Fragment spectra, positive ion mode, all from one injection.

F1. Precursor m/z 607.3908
strong (>30%): 495.266 [C30H40O4P+]
medium (5-30%): 439.204 [C26H32O4P+] 551.330 [C34H48O4P+ (C4H8 lost)]
weak (<5%): 383.142
ID: Likely formula C38H55O4P ([M+H]+, ion C38H56O4P+). Likely class: Organic phosphoric acids and derivatives. tR 21.1 min.
Ranked candidates for C38H55O4P [M+H]+: 0.16 CC(C)(C)c1ccc(OP(=O)(Oc2ccc(C(C)(C)C)cc2C(C)(C)C)Oc2ccc(C(C)(C)C)cc2C(C)(C)C)cc1 (in silico) | 0.04 (2-tert-butylphenyl) bis(2,4-ditert-butylphenyl) phosphate, CC(C)(C)c1ccc(OP(=O)(Oc2ccccc2C(C)(C)C)Oc2ccc(C(C)(C)C)cc2C(C)(C)C)c(C(C)(C)C)c1 | 0.80 not listed

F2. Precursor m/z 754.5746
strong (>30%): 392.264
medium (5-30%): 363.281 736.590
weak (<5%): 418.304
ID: Ion formula probably C43H81NO7P+. tR 22.4 min.

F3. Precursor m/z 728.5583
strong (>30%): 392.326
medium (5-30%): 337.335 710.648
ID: The ion is C41H79NO7P+. This scan alone may not settle the call. tR 22.1 min.

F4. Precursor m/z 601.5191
strong (>30%): 601.521 [C39H69O4+ (precursor)]
medium (5-30%): 95.086 [C7H11+] 109.101 [C8H13+] 121.102 [C9H13+] 123.117 [C9H15+] 135.117 [C10H15+] 149.133 [C11H17+] 263.238 [C18H31O+] 265.253 [C18H33O+] 545.495 [C36H65O3+ (C3H4O lost)]
ID: Ion formula probably C39H69O4+. tR 22.4 min.

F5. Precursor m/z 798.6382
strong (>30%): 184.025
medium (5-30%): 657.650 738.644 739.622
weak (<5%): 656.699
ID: Ion formula probably C46H89NO7P+. This scan alone may not settle the call. tR 22.4 min.

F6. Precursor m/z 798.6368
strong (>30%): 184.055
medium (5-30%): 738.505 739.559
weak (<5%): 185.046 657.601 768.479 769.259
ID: Ion formula probably C46H89NO7P+. Much of the strong signal is not assigned to this ion. tR 21.9 min.

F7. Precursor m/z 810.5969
strong (>30%): 146.982 [C2H5NaO4P+] 184.074 605.552 [C39H73O4+] 627.533
medium (5-30%): 467.255 [C23H41NaO6P+] 606.556 628.538 751.526 [C41H77NaO8P+ (C3H9N lost)] 752.531 810.601 [C44H86NNaO8P+ (precursor)]
ID: Ion formula probably C44H86NNaO8P+. This scan alone may not settle the call. tR 22.0 min.

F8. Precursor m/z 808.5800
strong (>30%): 146.982 [C2H5NaO4P+] 625.518 749.511 [C41H75NaO8P+ (C3H9N lost)] 808.585 [C44H84NNaO8P+ (precursor)]
medium (5-30%): 184.074 603.536 [C39H71O4+] 626.523
weak (<5%): 465.238 750.517
ID: The ion is C44H84NNaO8P+. tR 21.1 min.

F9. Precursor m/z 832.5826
strong (>30%): 146.982 [C2H5NaO4P+] 627.536 649.518
medium (5-30%): 517.270 [C27H43NaO6P+] 650.524 773.509 [C43H75NaO8P+ (C3H9N lost)]
weak (<5%): 832.584 [C46H84NNaO8P+ (precursor)]
ID: The ion is C46H84NNaO8P+. tR 20.1 min.

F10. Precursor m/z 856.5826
strong (>30%): 146.982 [C2H5NaO4P+] 673.517
medium (5-30%): 651.536 797.511 [C45H75NaO8P+ (C3H9N lost)]
weak (<5%): 513.239 [C27H39NaO6P+]
ID: A weak lead: PC 40:6, C48H84NO8P, [M+Na]+. tR 20.2 min.

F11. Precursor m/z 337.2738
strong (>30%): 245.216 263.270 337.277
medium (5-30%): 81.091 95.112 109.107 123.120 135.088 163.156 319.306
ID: Fragments with one fitting formula: 163.156 C6H19N4O+. tR 22.5 min.

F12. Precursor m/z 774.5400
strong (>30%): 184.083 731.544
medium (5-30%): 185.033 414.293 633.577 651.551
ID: Ion formula probably C45H77NO7P+. This scan alone may not settle the call. tR 21.9 min.

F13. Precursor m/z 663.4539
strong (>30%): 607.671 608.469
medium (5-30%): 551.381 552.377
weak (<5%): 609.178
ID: The ion is C42H64O4P+. This scan alone may not settle the call. Much of the strong signal is not assigned to this ion. tR 21.1 min.

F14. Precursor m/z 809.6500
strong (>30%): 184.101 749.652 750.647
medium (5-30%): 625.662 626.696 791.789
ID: Ion formula probably C47H90N2O6P+. This scan alone may not settle the call. tR 21.2 min.

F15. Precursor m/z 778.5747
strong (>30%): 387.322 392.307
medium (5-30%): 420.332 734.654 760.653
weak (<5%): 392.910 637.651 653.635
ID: The ion is C45H81NO7P+. This scan alone may not settle the call. tR 22.4 min.

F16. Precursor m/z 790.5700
strong (>30%): 607.508 731.500 [C41H73NaO7P+ (C3H9N lost)]
medium (5-30%): 146.982 [C2H5NaO4P+] 585.526 [C39H69O3+] 608.511 732.504 790.574 [C44H82NNaO7P+ (precursor)]
weak (<5%): 586.529
ID: Likely formula C44H82NO7P ([M+Na]+, ion C44H82NNaO7P+). tR 19.9 min.

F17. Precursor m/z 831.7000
strong (>30%): 184.074 [C5H15NO4P+]
weak (<5%): 185.077
ID: Likely formula C47H95N2O7P ([M+H]+, ion C47H96N2O7P+). tR 22.5 min.

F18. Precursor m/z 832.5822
strong (>30%): 146.982 [C2H5NaO4P+] 649.517
medium (5-30%): 341.305 [C21H41O3+] 627.535 773.508 [C43H75NaO8P+ (C3H9N lost)]
weak (<5%): 489.238 [C25H39NaO6P+] 832.583 [C46H84NNaO8P+ (precursor)]
ID: A weak lead: PC 38:4, C46H84NO8P, [M+Na]+. tR 20.8 min.

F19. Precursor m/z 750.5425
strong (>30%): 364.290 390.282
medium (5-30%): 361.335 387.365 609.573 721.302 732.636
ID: Ion formula probably C43H77NO7P+. This scan alone may not settle the call. tR 20.3 min.

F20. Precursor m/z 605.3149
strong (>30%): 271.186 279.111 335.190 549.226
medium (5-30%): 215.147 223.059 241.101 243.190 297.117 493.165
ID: The ion is C33H51O6P2+. This scan alone may not settle the call. tR 20.5 min.

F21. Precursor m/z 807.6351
strong (>30%): 624.570
medium (5-30%): 146.982 [C2H5NaO4P+] 748.563 [C42H80NNaO6P+ (C3H9N lost)]
weak (<5%): 584.578
ID: A weak lead: SM 40:2;O2, C45H89N2O6P, [M+Na]+. tR 22.4 min.

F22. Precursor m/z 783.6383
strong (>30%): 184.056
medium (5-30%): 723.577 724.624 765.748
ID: Ion formula probably C45H88N2O6P+. This scan alone may not settle the call. Much of the strong signal is not assigned to this ion. tR 20.7 min.

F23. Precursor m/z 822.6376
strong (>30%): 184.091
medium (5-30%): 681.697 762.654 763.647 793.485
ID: Ion formula probably C48H89NO7P+. This scan alone may not settle the call. Much of the strong signal is not assigned to this ion. tR 22.2 min.

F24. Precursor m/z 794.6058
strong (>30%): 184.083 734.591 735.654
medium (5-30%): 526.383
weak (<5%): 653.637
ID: Ion formula probably C46H85NO7P+. Much of the strong signal is not assigned to this ion. tR 21.6 min.

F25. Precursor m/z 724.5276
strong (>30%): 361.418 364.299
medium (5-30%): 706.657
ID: Ion formula probably C41H75NO7P+. tR 20.1 min.

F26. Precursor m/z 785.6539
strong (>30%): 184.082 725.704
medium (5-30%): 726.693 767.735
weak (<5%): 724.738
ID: Ion formula probably C45H90N2O6P+. tR 22.5 min.

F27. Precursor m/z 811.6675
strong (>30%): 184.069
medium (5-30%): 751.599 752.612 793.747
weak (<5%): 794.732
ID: The ion is C47H92N2O6P+. This scan alone may not settle the call. tR 22.1 min.

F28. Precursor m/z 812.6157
strong (>30%): 184.040 [C11H6NO2+]
medium (5-30%): 752.638 753.614 [C45H86O6P+ (CHNO2 lost)]
weak (<5%): 185.047 751.682
ID: Probably PC 38:3, C46H86NO8P, as [M+H]+. This scan alone may not settle the call. tR 21.0 min.

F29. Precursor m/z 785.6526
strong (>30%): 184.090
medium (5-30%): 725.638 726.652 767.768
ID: Ion formula probably C45H90N2O6P+. tR 21.9 min.

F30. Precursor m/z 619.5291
strong (>30%): 527.484 [C36H63O2+ (C3H8O3 lost)] 545.494 [C36H65O3+ (C3H6O2 lost)] 601.521 [C39H69O4+ (H2O lost)] 619.531 [C39H71O5+ (precursor)]
medium (5-30%): 95.086 [C7H11+] 97.101 [C7H13+] 109.101 [C8H13+] 121.102 [C9H13+] 123.117 [C9H15+] 135.117 [C10H15+]
ID: Ion formula probably C39H71O5+. tR 22.5 min.

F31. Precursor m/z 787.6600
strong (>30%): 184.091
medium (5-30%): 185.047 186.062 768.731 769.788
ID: Ion formula probably C45H90N2O6P+. What was isolated is the M+2 isotope of that ion. tR 22.3 min.

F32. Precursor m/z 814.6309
strong (>30%): 184.102
medium (5-30%): 185.073 186.032 [C7H9NO3P+] 754.648 795.794
weak (<5%): 753.589 755.643
ID: Likely formula C46H88NO8P ([M+H]+, ion C46H89NO8P+). This scan alone may not settle the call. tR 22.1 min.

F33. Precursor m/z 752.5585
strong (>30%): 392.341
medium (5-30%): 361.333 [C21H45O4+] 734.643
ID: Ion formula probably C43H79NO7P+. This scan alone may not settle the call. tR 21.8 min.

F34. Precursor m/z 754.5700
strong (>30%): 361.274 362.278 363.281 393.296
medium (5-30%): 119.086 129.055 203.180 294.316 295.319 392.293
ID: Fragments with one fitting formula: 129.055 C6H9O3+, 119.086 C9H11+. tR 21.9 min.

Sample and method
Species: Homo sapiens
MS platform: LTQ Velos ETD
Material: blood plasma
Method: LC-MS/MS lipidomics, positive mode
Data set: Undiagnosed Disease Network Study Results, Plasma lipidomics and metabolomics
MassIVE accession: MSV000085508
